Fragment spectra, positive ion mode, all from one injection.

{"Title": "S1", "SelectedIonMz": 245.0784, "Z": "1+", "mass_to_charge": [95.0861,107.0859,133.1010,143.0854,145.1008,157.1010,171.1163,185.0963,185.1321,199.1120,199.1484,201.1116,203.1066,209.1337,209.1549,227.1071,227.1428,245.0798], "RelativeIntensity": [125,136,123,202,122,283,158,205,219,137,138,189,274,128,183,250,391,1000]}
Tentative composition C12H14NaO4+. tR 8.7 min.

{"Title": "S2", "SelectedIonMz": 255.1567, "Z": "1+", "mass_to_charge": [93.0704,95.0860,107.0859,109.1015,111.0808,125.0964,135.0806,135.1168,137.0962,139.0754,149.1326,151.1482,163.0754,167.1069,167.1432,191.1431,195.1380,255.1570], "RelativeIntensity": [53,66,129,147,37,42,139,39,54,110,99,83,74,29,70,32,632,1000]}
C12H24NaO4+; most likely C12H24O4 as [M+Na]+. No structure assigned. Estimated probability 0.75. tR 8.3 min.
Peak assignments: 93.0704 C7H9+ | 95.0860 C7H11+ | 107.0859 C8H11+ | 109.1015 C8H13+ | 111.0808 C7H11O+ | 125.0964 C8H13O+ | 135.0806 C9H11O+ | 135.1168 C10H15+ | 137.0962 C9H13O+ | 139.0754 C8H11O2+ | 149.1326 C11H17+ | 151.1482 C11H19+ | 167.1069 C10H15O2+ | 167.1432 C11H19O+ | 195.1380 C12H19O2+ | 255.1570 C12H24NaO4+ (precursor)

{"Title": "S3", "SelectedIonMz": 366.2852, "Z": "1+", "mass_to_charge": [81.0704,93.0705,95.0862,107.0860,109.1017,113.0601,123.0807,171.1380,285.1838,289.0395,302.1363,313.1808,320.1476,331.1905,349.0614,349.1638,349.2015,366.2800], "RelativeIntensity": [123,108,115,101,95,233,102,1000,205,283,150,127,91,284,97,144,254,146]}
C18H40NO6+; most likely C18H36O6 as [M+NH4]+. No structure assigned. Estimated probability 0.87. tR 8.5 min.
Structure candidates for C18H36O6 [M+NH4]+, most likely first: 27% 2-[2-[2-(2-ethoxyethoxy)ethoxy]ethoxy]ethyl octanoate, CCCCCCCC(=O)OCCOCCOCCOCCOCC | 7% CCCCC(CC)C(=O)OCCOCCOCCOCCOCC | 66% not listed
Peak assignments: 81.0704 C6H9+ | 93.0705 C7H9+ | 95.0862 C7H11+ | 107.0860 C8H11+ | 109.1017 C8H13+ | 113.0601 C6H9O2+ | 123.0807 C8H11O+ | 171.1380 C10H19O2+

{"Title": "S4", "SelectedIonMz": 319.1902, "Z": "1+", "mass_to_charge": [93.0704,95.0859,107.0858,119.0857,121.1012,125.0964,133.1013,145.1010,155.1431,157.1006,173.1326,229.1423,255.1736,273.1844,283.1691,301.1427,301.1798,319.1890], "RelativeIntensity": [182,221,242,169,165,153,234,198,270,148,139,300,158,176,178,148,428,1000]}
Losses from the precursor: H2O to 301.1798, 2 H2O to 283.1691, C6H10O4 to 173.1326. Fragments with one fitting formula: 173.1326 C13H17+, 133.1013 C10H13+, 125.0964 C8H13O+, 121.1012 C9H13+, 119.0857 C9H11+, 107.0858 C8H11+, 95.0859 C7H11+, 93.0704 C7H9+. No confident formula. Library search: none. tR 8.3 min.

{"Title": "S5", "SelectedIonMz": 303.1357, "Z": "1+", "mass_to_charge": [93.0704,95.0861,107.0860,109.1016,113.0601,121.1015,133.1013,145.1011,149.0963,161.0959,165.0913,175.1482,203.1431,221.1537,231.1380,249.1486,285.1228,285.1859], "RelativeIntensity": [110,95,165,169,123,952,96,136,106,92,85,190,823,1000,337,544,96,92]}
Fragments with one fitting formula: 149.0963 C10H13O+, 145.1011 C11H13+, 133.1013 C10H13+, 121.1015 C9H13+, 113.0601 C6H9O2+, 109.1016 C8H13+, 107.0860 C8H11+, 95.0861 C7H11+, 93.0704 C7H9+. Formula candidates: C15H24ClO4+ (87% of fragment height). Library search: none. tR 8.8 min.

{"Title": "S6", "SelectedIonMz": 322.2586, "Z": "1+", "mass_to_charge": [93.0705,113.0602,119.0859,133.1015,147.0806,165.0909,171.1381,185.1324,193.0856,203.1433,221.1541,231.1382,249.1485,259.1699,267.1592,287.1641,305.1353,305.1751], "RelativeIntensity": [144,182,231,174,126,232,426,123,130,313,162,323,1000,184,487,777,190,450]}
Tentative composition C16H36NO5+. This scan alone may not settle the call. Much of the strong signal is not assigned to this ion. tR 8.4 min.

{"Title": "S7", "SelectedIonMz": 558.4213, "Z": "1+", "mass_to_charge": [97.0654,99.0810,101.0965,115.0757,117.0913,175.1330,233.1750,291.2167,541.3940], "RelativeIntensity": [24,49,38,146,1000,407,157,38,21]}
Tentatively PPG (9), CC(O)COC(C)COC(C)COC(C)COC(C)COC(C)COC(C)COC(C)COC(C)CO (C27H56O10, [M+NH4]+). Likely class: Organooxygen compounds. Estimated probability 0.67. tR 8.3 min.
Structure candidates for C27H56O10 [M+NH4]+, most likely first: 67% PPG (9), CC(O)COC(C)COC(C)COC(C)COC(C)COC(C)COC(C)COC(C)COC(C)CO | 33% not listed
Peak assignments: 99.0810 C6H11O+ | 115.0757 C6H11O2+ | 117.0913 C6H13O2+ | 175.1330 C9H19O3+ | 233.1750 C12H25O4+

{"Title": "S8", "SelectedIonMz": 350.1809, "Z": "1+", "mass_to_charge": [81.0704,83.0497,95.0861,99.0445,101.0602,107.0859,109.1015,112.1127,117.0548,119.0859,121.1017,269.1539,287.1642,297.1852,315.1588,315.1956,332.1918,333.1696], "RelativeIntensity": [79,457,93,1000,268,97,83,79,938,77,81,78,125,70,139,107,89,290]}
C15H28NO8+; most likely C15H24O8 as [M+NH4]+. No structure assigned. Estimated probability 0.73. tR 8.1 min.
Peak assignments: 81.0704 C6H9+ | 83.0497 C5H7O+ | 95.0861 C7H11+ | 99.0445 C5H7O2+ | 101.0602 C5H9O2+ | 107.0859 C8H11+ | 109.1015 C8H13+ | 117.0548 C5H9O3+ | 119.0859 C9H11+ | 121.1017 C9H13+

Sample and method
Source given for the study: environmental samples
Mass spectrometer: Q Exactive
Preparation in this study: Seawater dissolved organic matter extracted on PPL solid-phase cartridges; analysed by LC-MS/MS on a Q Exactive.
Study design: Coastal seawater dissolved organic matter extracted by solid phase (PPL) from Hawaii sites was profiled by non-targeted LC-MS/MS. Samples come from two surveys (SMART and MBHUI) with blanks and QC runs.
Setting: coastal survey (SMART)
Extract: PPL solid phase extraction
Material: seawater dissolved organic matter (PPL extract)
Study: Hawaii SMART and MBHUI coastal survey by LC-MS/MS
